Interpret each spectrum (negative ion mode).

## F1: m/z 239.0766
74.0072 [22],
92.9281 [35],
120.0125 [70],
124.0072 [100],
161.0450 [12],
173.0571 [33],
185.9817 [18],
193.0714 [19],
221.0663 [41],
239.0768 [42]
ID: Best ion formula, uncertain: C8H15O8-. Much of the strong signal is not assigned to this ion. It comes off at 0.7 min. Collision energy 30.

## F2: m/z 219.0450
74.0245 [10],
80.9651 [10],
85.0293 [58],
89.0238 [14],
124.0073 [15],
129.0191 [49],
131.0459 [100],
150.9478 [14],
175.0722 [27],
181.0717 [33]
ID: Low-mass fragments fit 129.0191 C5H5O4-, 89.0238 C3H5O3-, 85.0293 C4H5O2-, 74.0245 C2H4NO2-. It comes off at 0.8 min. Collision energy 30.

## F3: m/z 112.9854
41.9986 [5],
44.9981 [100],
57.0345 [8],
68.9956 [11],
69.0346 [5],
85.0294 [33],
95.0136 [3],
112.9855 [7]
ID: Ion C2F3O2-, likely [M-H]- of C2HF3O2; structure open. Much of the strong signal is not assigned to this ion. It comes off at 0.9 min. Collision energy 30.

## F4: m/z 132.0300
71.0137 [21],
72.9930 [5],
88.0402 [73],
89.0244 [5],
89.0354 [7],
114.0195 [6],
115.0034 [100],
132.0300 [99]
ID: [M-H]- of C4H7NO4; probably Aspartic acid, NC(CC(=O)O)C(=O)O or a near isomer. Class: Carboxylic acids and derivatives. Estimated probability 0.86. It comes off at 0.8 min. Collision energy 30.
Assigned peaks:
71.0137 C3H3O2- (CH3NO2 lost)
72.9930 C2HO3- (C2H5NO lost)
88.0402 C3H6NO2- (CO2 lost)
89.0244 C3H5O3- (HNCO lost)
114.0195 C4H4NO3- (H2O lost)
115.0034 C4H3O4- (NH3 lost)
132.0300 precursor
Chance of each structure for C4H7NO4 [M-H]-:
Aspartic acid, NC(CC(=O)O)C(=O)O 48%
none of these 52%

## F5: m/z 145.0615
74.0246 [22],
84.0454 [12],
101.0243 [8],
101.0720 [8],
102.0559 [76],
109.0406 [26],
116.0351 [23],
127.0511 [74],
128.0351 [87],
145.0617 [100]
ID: [M-H]- of C5H10N2O3; best candidate, uncertain: Glutamine, NC(=O)CCC(N)C(=O)O. Class: Carboxylic acids and derivatives. Estimated probability 0.58. It comes off at 0.9 min. Collision energy 30.
Assigned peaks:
74.0246 C2H4NO2- (C3H5NO lost)
84.0454 C4H6NO- (CH3NO2 lost)
101.0243 C4H5O3- (CH4N2 lost)
101.0720 C4H9N2O- (CO2 lost)
102.0559 C4H8NO2- (HNCO lost)
109.0406 C5H5N2O- (2 H2O lost)
116.0351 C4H6NO3- (CH3N lost)
127.0511 C5H7N2O2- (H2O lost)
128.0351 C5H6NO3- (NH3 lost)
145.0617 precursor
Chance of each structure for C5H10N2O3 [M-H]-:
Glutamine, NC(=O)CCC(N)C(=O)O 58%
none of these 42%

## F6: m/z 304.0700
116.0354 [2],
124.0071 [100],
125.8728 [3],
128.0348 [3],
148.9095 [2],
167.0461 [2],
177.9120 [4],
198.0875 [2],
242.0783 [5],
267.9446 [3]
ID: Best ion formula, uncertain: C8H18NO9S-. This ion alone may not settle the call. Estimated probability 0.70. It comes off at 0.8 min. Collision energy 30.
Assigned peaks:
124.0071 C2H6NO3S-

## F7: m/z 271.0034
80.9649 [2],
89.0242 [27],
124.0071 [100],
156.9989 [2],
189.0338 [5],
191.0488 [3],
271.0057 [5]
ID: Best ion formula, uncertain: C4H12N2NaO6S2-. This ion alone may not settle the call. Estimated probability 0.87. It comes off at 0.8 min. Collision energy 30.
Assigned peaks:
89.0242 C3H5O3-
124.0071 C2H6NO3S-
271.0057 precursor

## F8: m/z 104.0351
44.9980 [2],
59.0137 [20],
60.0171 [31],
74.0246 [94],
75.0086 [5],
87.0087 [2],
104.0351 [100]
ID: [M-H]- of C3H7NO3; best candidate, uncertain: SERINE, NC(CO)C(=O)O. Class: Carboxylic acids and derivatives. Estimated probability 0.64. It comes off at 0.8 min. Collision energy 30.
Assigned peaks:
59.0137 C2H3O2- (CH3NO lost)
74.0246 C2H4NO2- (CH2O lost)
75.0086 C2H3O3- (CH3N lost)
104.0351 precursor
Chance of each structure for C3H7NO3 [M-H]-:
SERINE, NC(CO)C(=O)O 64%
2,3-dihydroxypropanamide, NC(=O)C(O)CO 8%
none of these 28%

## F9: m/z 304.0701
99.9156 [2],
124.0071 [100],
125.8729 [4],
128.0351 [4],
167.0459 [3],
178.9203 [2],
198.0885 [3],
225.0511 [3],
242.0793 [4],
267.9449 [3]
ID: Best ion formula, uncertain: C8H18NO9S-. This ion alone may not settle the call. Estimated probability 0.70. It comes off at 0.8 min. Collision energy 30.
Assigned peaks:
124.0071 C2H6NO3S-
128.0351 C5H6NO3-

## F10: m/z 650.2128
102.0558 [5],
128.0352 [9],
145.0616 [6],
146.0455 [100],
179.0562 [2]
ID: Low-mass fragments fit 146.0455 C5H8NO4-, 145.0616 C5H9N2O3-, 128.0352 C5H6NO3-, 102.0558 C4H8NO2-. It comes off at 0.8 min. Collision energy 30.

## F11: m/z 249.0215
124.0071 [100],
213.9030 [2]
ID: Best ion formula, uncertain: C4H13N2O6S2-. Estimated probability 0.89. It comes off at 0.8 min. Collision energy 30.
Assigned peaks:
124.0071 C2H6NO3S-

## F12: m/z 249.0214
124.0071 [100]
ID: Best ion formula, uncertain: C4H13N2O6S2-. Estimated probability 0.89. It comes off at 0.8 min. Collision energy 30.
Assigned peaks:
124.0071 C2H6NO3S-

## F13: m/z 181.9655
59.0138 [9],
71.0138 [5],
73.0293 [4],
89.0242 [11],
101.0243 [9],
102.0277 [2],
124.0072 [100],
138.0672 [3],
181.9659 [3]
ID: No annotation. It comes off at 0.8 min. Collision energy 30.

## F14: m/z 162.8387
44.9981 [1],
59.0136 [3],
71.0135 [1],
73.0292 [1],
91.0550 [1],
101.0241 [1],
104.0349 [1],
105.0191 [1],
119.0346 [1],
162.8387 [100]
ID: Unassigned. It comes off at 0.8 min. Collision energy 30.

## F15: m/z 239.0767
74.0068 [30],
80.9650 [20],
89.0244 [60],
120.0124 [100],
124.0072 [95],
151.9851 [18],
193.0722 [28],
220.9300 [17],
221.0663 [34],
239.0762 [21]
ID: Best ion formula, uncertain: C8H15O8-. Much of the strong signal is not assigned to this ion. It comes off at 0.8 min. Collision energy 30.

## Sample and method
Source: Mus musculus
Mass spectrometer: Thermo Orbitrap Exploris 120
This injection: dose: 24 mg/kg; extract: 80% methanol-water; material: ileal contents; treatment: sodium fluoride (gavage); strain: C57BL/6J; time: 8 weeks
Title: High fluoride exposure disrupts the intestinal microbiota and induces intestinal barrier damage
